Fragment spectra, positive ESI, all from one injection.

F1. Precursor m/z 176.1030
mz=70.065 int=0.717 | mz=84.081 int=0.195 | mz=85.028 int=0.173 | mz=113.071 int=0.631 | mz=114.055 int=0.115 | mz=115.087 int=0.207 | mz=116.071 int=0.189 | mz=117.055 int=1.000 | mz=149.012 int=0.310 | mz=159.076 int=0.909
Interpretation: Fragment formulas: 159.076 C6H11N2O3+, 117.055 C5H9O3+. Likely Citrulline, NC(=O)NCCCC(N)C(=O)O (C6H13N3O3, [M+H]+). Likely class: Carboxylic acids and derivatives. Elutes at 0.2 min.
Structure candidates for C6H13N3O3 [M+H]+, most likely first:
- Citrulline, NC(=O)NCCCC(N)C(=O)O 0.87
- something else 0.13

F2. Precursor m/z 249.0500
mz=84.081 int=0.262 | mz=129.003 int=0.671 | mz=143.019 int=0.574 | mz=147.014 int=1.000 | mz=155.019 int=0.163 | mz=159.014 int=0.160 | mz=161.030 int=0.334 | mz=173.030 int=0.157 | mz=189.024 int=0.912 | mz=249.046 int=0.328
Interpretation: Unassigned. Elutes at 0.3 min.

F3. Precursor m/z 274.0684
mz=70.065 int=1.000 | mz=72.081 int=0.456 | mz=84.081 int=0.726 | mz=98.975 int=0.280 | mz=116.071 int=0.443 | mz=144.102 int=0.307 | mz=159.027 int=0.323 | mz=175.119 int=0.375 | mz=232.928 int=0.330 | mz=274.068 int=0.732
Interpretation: Ion formula probably C9H17KNO6+. Another ion of the same compound would help confirm this. Elutes at 0.3 min.

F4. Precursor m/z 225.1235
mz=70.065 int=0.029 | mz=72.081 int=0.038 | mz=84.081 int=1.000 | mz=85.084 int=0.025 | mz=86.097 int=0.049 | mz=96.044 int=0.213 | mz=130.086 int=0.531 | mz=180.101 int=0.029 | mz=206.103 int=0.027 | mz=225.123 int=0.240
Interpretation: Main product ions: 130.086 C6H12NO2+, 84.081 C5H10N+. The ion is C11H17N2O3+. Likely class: Carboxylic acids and derivatives. Elutes at 0.3 min.
Structure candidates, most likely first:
- 2-amino-6-(3-hydroxypyridin-1-ium-1-yl)hexanoic acid, NC(CCCC[n+]1cccc(O)c1)C(=O)O as [M]+ 0.30
- NC(CCCCn1ccc(=O)cc1)C(=O)O as [M+H]+ (in silico) 0.04
- something else 0.66

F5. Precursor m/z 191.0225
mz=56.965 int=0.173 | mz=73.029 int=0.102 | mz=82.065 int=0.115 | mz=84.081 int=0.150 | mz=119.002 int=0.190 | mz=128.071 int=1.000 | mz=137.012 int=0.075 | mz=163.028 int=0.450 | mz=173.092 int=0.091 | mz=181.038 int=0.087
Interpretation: Neutral losses: CO to 163.028. Small ions: 82.065 C5H8N+, 73.029 C3H5O2+. Elutes at 0.3 min.

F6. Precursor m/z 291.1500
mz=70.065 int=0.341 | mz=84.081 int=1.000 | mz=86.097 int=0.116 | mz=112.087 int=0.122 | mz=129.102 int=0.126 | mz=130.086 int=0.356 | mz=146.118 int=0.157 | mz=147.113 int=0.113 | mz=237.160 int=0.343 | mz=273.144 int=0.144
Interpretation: Small ions: 147.113 C6H15N2O2+, 130.086 C6H12NO2+, 86.097 C5H12N+, 84.081 C5H10N+, 70.065 C4H8N+. Elutes at 0.3 min.

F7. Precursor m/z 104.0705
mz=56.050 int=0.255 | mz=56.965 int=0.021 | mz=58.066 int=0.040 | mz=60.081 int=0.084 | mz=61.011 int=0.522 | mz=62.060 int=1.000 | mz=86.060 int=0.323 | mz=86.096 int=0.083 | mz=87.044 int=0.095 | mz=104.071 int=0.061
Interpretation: Fragment formulas: 87.044 C4H7O2+, 86.060 C4H8NO+, 62.060 C2H8NO+, 56.050 C3H6N+. Likely N-(2-Hydroxyethyl)acetamide, CC(=O)NCCO (C4H9NO2, [M+H]+). Elutes at 0.3 min.
Structure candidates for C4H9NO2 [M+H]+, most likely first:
- N-(2-Hydroxyethyl)acetamide, CC(=O)NCCO 0.72
- 2-aminoethyl Acetate, CC(=O)OCCN 0.04
- something else 0.24

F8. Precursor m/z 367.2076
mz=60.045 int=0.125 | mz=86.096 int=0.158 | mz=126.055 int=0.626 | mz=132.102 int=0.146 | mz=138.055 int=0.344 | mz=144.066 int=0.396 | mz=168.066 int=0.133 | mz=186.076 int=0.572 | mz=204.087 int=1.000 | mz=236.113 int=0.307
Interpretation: Tentative formulas, best first: C15H31N2O8+ (score 0.18, explains 96%). Small ions: 144.066 C6H10NO3+, 86.096 C5H12N+, 60.045 C2H6NO+. Elutes at 0.4 min.

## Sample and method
Source given for the study: environmental samples
Acquired on: Q Exactive
Preparation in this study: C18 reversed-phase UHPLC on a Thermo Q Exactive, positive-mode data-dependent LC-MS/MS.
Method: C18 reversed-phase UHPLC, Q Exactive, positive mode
Study: EMP 500 Metabolomics
MassIVE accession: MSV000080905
